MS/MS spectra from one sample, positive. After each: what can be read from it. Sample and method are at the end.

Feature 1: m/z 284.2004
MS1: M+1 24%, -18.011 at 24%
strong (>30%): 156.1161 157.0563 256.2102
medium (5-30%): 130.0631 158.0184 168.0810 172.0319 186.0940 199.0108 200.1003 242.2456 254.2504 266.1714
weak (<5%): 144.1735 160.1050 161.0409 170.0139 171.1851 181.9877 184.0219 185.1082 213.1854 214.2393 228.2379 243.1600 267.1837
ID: Tentative composition C19H26NO+. A better scan would help confirm this. Some main peaks are unassigned, so the spectrum may be mixed. It comes off at 88.6 min. Collision energy 35.

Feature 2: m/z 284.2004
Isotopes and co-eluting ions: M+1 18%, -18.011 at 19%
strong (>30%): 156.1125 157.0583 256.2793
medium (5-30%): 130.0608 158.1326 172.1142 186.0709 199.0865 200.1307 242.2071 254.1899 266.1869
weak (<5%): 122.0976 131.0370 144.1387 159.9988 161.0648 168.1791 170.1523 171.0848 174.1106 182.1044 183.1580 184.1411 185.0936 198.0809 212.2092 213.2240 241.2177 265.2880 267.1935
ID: Tentative composition C19H26NO+. A better scan would help confirm this. Some main peaks are unassigned, so the spectrum may be mixed. It comes off at 88.6 min. Collision energy 35.

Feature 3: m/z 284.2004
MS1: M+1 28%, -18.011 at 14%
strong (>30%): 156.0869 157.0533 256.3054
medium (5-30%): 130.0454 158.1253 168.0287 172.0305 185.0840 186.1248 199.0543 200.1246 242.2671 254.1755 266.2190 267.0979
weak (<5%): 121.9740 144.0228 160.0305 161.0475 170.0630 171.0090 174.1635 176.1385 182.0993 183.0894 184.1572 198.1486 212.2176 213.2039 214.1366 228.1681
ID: Tentative composition C19H26NO+. A better scan would help confirm this. Some main peaks are unassigned, so the spectrum may be mixed. It comes off at 88.6 min. Collision energy 35.

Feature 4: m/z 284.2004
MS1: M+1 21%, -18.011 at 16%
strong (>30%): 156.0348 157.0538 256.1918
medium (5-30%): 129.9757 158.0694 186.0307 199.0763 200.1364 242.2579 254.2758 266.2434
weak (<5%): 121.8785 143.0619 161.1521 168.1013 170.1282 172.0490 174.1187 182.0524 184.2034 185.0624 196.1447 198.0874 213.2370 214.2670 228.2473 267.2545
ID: Tentative composition C19H26NO+. A better scan would help confirm this. Some main peaks are unassigned, so the spectrum may be mixed. It comes off at 88.7 min. Collision energy 35.

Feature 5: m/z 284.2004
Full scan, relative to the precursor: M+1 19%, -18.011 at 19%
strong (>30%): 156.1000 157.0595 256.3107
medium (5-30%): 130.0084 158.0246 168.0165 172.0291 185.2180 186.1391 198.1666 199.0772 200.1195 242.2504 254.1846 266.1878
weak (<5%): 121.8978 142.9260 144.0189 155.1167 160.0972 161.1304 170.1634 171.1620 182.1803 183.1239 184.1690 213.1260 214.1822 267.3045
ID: Tentative composition C19H26NO+. Some main peaks are unassigned, so the spectrum may be mixed. It comes off at 88.7 min. Collision energy 35.

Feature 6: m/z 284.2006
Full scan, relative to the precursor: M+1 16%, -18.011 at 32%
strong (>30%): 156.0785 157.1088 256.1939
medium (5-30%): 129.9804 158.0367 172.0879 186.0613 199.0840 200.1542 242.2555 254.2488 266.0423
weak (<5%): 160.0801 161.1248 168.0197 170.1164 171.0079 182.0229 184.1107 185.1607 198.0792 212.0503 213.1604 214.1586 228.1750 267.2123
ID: Tentative composition C19H26NO+. A better scan would help confirm this. Some main peaks are unassigned, so the spectrum may be mixed. It comes off at 88.7 min. Collision energy 35.

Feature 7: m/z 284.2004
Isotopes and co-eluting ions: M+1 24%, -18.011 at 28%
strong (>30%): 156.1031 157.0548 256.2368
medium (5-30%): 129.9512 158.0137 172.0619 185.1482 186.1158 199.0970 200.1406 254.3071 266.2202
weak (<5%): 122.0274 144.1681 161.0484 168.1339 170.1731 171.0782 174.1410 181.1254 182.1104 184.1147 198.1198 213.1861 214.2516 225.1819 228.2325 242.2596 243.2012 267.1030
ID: Tentative composition C19H26NO+. A better scan would help confirm this. Some main peaks are unassigned, so the spectrum may be mixed. It comes off at 88.8 min. Collision energy 35.

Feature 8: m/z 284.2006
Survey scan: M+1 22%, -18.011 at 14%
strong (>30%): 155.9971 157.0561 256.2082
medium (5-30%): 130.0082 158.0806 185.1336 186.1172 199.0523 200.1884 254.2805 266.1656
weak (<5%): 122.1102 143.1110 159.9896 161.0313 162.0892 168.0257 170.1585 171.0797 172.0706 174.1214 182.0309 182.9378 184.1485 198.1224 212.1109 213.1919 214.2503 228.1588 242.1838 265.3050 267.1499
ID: Tentative composition C19H26NO+. A better scan would help confirm this. Some main peaks are unassigned, so the spectrum may be mixed. It comes off at 88.8 min. Collision energy 35.

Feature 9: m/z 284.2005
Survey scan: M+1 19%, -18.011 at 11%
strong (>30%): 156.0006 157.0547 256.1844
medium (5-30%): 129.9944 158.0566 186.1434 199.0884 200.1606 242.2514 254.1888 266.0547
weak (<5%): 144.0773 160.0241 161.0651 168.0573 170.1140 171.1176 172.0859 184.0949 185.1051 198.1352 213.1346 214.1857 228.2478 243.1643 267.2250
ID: Tentative composition C19H26NO+. A better scan would help confirm this. Some main peaks are unassigned, so the spectrum may be mixed. It comes off at 88.8 min. Collision energy 35.

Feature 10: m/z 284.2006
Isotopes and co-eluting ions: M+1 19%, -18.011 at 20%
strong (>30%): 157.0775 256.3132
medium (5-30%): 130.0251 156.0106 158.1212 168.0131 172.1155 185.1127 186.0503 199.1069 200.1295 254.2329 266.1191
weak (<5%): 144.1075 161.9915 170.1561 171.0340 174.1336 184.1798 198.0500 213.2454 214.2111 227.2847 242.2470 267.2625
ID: Tentative composition C19H26NO+. A better scan would help confirm this. Some main peaks are unassigned, so the spectrum may be mixed. It comes off at 88.9 min. Collision energy 35.

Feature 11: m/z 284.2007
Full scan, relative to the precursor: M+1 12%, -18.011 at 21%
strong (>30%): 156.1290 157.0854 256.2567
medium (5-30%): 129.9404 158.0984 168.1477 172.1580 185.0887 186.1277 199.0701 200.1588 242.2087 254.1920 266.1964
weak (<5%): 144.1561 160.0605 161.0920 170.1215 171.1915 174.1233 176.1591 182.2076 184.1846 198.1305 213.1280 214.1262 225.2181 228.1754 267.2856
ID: Tentative composition C19H26NO+. A better scan would help confirm this. Some main peaks are unassigned, so the spectrum may be mixed. It comes off at 88.9 min. Collision energy 35.

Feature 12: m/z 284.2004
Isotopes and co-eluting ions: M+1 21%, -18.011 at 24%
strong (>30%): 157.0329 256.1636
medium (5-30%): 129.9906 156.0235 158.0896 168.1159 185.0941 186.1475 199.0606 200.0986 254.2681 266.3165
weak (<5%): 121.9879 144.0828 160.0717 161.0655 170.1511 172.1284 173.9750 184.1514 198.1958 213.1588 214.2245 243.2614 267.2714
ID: Tentative composition C19H26NO+. A better scan would help confirm this. Some main peaks are unassigned, so the spectrum may be mixed. It comes off at 88.9 min. Collision energy 35.

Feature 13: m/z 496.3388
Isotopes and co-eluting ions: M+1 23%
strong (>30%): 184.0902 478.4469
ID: Tentative composition C24H51NO7P+. A better scan would help confirm this. Some main peaks are unassigned, so the spectrum may be mixed. It comes off at 88.9 min. Collision energy 35.

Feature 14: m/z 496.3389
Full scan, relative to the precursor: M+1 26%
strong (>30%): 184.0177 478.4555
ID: Tentative composition C24H51NO7P+. A better scan would help confirm this. Some main peaks are unassigned, so the spectrum may be mixed. It comes off at 89.0 min. Collision energy 35.

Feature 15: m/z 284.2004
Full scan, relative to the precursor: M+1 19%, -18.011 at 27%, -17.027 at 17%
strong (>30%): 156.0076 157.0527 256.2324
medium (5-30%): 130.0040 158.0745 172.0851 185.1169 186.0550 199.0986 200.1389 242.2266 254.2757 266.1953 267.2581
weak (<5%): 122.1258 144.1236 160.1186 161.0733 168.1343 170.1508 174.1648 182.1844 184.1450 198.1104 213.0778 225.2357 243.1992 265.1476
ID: Tentative composition C19H26NO+. A better scan would help confirm this. Some main peaks are unassigned, so the spectrum may be mixed. It comes off at 89.0 min. Collision energy 35.

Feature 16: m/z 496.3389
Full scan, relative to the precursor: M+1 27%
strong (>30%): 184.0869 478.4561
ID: Tentative composition C24H51NO7P+. A better scan would help confirm this. Some main peaks are unassigned, so the spectrum may be mixed. It comes off at 89.0 min. Collision energy 35.

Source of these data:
Listed for the study as a whole: Petroselinum crispum, blank sample
Instrument: LTQ-FT (Thermo Fisher Scientific)
This injection: treatment: cultivation shelf grown; organism: Petroselinum crispum; cultivar: Paramount
Dataset: LC-MS analysis of parsley
